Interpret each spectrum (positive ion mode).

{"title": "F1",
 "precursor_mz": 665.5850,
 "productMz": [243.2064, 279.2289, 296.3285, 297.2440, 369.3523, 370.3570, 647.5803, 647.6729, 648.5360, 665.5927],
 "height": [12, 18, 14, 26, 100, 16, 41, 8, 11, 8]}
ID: A weak lead: CE 18:2;O, C45H76O3, [M+H]+. Another ion of the same compound would help confirm this. It comes off at 9.7 min.
Fragment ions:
  297.2440: C18H33O3+
  369.3523: C27H45+
  647.5803: C45H75O2+ (loss of H2O)
  665.5927: C45H77O3+ precursor

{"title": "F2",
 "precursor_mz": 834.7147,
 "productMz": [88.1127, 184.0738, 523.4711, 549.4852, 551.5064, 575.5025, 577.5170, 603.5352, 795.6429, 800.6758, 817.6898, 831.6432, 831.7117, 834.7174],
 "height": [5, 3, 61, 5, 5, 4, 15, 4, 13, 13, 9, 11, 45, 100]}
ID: Losses from the precursor: NH3 to 817.6898. Fragments with one fitting formula: 88.1127 C5H14N+. It comes off at 9.7 min.

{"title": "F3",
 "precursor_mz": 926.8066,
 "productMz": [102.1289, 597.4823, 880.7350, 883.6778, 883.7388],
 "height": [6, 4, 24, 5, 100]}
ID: Best ion formula, uncertain: C59H106NO6+. The selected precursor is its M+2 isotope peak. It comes off at 9.9 min.

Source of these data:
Run details: run type: pooled QC
Dataset: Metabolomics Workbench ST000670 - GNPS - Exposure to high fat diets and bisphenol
